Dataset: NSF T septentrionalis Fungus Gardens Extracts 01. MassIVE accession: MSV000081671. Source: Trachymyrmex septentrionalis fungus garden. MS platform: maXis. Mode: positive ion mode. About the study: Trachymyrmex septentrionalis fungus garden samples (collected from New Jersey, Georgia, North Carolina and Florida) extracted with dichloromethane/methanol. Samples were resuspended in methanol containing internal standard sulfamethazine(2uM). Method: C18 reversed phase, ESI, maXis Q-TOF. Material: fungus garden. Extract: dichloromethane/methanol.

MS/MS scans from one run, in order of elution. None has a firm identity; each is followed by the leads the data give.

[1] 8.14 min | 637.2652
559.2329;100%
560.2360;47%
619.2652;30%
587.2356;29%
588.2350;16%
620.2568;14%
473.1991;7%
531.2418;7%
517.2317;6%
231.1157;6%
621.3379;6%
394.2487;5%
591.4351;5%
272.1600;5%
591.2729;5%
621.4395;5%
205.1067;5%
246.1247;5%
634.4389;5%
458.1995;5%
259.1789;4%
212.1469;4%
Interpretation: Tentative composition C36H37N4O7+.
Fragment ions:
205.1067 C9H17O5+
231.1157 C18H15+
272.1600 C12H22N3O4+
517.2317 C30H33N2O6+
559.2329 C34H31N4O4+
588.2350 C35H32N4O5+•

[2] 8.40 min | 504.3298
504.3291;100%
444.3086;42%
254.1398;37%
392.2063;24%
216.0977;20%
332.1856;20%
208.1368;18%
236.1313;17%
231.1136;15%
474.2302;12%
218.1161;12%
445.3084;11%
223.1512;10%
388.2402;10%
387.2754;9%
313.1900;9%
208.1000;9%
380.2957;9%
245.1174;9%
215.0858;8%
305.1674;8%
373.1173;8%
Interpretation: Composition C27H47NNaO6+; not identified further. A better scan would help confirm this.

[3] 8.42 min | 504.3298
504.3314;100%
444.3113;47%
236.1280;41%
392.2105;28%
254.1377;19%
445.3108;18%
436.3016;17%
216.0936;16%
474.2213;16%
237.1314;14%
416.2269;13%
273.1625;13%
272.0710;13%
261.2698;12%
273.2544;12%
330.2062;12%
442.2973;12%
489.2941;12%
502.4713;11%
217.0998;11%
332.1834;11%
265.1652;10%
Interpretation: Composition C27H47NNaO6+; not identified further. A better scan would help confirm this.

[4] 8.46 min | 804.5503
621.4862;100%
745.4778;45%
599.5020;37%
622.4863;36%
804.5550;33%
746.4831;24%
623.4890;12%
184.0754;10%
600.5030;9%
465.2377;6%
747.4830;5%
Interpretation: Tentatively the lipid PC 36:4 (C44H80NO8P, [M+Na]+).
Fragment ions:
184.0754 C12H10NO+
745.4778 C41H71NaO8P+
746.4831 C41H72NaO8P+•
804.5550 C44H80NNaO8P+ precursor

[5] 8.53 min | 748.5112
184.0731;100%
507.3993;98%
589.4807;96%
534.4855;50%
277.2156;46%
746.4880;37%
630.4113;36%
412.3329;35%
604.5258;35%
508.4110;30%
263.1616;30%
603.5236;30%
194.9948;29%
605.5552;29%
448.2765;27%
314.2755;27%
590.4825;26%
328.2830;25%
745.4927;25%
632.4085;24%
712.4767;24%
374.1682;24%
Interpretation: Likely the lipid PS 33:1 (C39H74NO10P, [M+H]+).
Fragment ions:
184.0731 C5H15NO4P+
277.2156 C18H29O2+
328.2830 C19H38NO3+
508.4110 C27H59NO5P+
534.4855 C34H64NO3+
589.4807 C37H65O5+
603.5236 C38H69NO4+•
630.4113 C33H61NO8P+
632.4085 C36H59NO6P+

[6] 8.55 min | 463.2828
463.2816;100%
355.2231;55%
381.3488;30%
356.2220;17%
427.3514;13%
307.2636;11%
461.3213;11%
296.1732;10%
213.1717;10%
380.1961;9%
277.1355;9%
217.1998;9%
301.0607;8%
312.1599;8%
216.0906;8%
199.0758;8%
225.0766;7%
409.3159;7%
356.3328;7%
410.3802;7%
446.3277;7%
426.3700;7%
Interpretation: Tentative composition C28H40NaO4+. A better scan would help confirm this.

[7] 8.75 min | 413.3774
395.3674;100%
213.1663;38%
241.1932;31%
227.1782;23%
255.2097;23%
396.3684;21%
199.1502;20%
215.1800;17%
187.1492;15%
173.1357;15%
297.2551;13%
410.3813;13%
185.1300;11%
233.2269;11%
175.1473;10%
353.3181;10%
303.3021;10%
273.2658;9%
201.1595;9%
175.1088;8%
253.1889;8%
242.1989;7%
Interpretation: Composition C29H49O+; not identified further.

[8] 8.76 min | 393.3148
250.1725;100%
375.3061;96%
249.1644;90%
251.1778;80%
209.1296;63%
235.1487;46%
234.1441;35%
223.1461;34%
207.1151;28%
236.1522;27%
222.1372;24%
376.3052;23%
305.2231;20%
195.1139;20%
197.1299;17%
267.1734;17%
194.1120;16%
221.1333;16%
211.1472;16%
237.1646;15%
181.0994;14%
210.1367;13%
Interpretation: Tentative composition C28H41O+. A better scan would help confirm this.

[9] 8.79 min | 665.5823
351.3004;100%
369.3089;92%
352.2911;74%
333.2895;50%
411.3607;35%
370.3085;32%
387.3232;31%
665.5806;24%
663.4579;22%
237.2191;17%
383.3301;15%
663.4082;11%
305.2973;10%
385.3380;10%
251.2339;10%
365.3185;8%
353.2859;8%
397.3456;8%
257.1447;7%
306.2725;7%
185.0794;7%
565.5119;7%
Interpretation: Tentative composition C40H77N2O5+. A better scan would help confirm this.

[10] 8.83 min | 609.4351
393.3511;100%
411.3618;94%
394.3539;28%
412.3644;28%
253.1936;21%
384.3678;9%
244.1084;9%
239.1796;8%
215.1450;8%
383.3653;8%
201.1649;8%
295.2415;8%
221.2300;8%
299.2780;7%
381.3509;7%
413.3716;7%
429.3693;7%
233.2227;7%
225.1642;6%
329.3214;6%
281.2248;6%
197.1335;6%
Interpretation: Tentative composition C35H61O8+.

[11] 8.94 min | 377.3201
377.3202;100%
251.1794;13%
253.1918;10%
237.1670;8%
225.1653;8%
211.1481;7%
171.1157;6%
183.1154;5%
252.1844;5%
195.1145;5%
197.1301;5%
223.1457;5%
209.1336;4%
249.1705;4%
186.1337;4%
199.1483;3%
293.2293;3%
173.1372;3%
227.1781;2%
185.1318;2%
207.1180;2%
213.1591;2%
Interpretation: Tentative composition C28H41+.

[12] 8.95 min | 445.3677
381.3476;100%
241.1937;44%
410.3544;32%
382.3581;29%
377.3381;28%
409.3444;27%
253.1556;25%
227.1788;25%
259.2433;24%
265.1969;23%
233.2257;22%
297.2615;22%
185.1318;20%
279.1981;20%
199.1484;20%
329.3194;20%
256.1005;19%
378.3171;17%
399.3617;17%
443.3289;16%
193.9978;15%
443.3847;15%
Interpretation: Tentative composition C29H49O3+. Some main peaks are unassigned, so the spectrum may be mixed.

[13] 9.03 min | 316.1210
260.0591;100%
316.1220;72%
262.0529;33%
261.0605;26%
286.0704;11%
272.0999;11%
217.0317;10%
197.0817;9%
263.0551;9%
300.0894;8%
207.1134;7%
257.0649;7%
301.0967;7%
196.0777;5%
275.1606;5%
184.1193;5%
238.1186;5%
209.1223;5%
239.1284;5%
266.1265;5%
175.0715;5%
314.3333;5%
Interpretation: Tentatively Bumetrizole, Cc1cc(-n2nc3ccc(Cl)cc3n2)c(O)c(C(C)(C)C)c1 (C17H18ClN3O, [M+H]+). A better scan would help confirm this.
Chance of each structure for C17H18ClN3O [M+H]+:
Bumetrizole, Cc1cc(-n2nc3ccc(Cl)cc3n2)c(O)c(C(C)(C)C)c1 (0.58)
other (0.42)
Fragment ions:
260.0591 C13H11ClN3O+
300.0894 C16H15ClN3O+
316.1220 C17H19ClN3O+ precursor

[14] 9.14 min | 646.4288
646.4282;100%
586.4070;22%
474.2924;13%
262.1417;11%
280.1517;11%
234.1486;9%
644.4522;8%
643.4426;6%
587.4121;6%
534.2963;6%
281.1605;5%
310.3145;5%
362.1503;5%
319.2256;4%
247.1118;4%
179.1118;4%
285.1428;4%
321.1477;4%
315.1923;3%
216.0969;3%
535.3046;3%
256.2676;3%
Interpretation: Likely formula C35H61NO8 ([M+Na]+, ion C35H61NNaO8+). A better scan would help confirm this.
Fragment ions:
234.1486 C14H20NO2+
247.1118 C18H15O+
262.1417 C13H21NNaO3+
280.1517 C13H23NNaO4+
281.1605 C12H25O7+
315.1923 C18H28NaO3+
321.1477 C21H21O3+
474.2924 C26H43NaO6+•
586.4070 C33H57NNaO6+
646.4282 C35H61NNaO8+ precursor

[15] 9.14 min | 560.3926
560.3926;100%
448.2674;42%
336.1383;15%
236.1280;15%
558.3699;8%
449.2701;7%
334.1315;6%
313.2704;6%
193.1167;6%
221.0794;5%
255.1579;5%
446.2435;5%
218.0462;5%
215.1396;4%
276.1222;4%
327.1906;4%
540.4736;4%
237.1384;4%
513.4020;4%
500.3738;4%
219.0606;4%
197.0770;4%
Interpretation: Likely formula C31H55NO6 ([M+Na]+, ion C31H55NNaO6+). A better scan would help confirm this.
Fragment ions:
215.1396 C13H20NaO+
236.1280 C13H18NO3+
255.1579 C14H23O4+
276.1222 C15H18NO4+
448.2674 C23H39NNaO6+
500.3738 C31H50NO4+
560.3926 C31H55NNaO6+ precursor

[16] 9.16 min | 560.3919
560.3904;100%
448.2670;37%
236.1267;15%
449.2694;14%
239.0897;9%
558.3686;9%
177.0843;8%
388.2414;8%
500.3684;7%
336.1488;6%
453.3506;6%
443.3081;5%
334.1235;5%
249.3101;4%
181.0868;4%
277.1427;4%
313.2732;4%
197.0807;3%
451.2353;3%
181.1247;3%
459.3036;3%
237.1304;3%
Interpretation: Tentative composition C31H55NNaO6+. A better scan would help confirm this.

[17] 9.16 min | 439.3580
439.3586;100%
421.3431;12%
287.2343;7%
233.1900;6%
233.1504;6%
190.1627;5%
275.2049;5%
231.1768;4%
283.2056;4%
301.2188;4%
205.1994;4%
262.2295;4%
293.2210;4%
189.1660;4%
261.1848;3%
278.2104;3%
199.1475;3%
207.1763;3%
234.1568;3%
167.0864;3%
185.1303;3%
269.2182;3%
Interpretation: Tentative composition C30H47O2+. A better scan would help confirm this.

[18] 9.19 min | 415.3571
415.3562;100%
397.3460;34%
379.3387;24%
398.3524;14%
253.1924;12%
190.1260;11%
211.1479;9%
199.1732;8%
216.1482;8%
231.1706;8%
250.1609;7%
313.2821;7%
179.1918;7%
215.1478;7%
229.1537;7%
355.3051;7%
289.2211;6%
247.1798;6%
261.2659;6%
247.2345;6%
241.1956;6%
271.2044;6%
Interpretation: Composition C28H47O2+; not identified further.

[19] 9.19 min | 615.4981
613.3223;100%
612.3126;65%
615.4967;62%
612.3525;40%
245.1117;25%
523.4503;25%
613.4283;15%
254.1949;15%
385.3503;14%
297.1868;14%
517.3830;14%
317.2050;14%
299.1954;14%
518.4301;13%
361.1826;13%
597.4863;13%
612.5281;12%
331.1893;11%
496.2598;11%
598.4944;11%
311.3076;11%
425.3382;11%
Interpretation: Tentative composition C39H67O5+. Some main peaks are unassigned, so the spectrum may be mixed.

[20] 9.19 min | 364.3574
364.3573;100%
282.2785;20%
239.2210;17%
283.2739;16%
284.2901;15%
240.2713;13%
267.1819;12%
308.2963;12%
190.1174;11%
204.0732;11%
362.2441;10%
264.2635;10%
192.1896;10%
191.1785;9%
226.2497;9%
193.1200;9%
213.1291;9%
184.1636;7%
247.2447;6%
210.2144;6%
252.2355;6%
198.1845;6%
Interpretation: Tentative composition C24H46NO+.

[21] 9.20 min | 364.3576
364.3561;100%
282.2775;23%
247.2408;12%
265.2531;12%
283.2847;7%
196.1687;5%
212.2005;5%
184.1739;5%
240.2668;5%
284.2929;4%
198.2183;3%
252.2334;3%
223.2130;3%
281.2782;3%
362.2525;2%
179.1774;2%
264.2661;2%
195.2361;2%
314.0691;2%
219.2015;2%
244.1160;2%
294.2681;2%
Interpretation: Tentative composition C24H46NO+.

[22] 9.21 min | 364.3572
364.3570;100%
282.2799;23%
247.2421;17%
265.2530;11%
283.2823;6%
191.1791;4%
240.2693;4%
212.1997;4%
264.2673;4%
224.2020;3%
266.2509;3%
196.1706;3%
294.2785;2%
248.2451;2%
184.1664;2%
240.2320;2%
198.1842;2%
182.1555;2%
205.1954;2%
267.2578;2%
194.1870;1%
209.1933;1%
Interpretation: Likely formula C24H45NO ([M+H]+, ion C24H46NO+).
Fragment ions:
191.1791 C14H23+
198.1842 C12H24NO+
205.1954 C15H25+
212.1997 C13H26NO+
240.2320 C15H30NO+
240.2693 C16H34N+
247.2421 C18H31+
264.2673 C18H34N+
265.2530 C18H33O+
282.2799 C18H36NO+
294.2785 C19H36NO+
364.3570 C24H46NO+ precursor
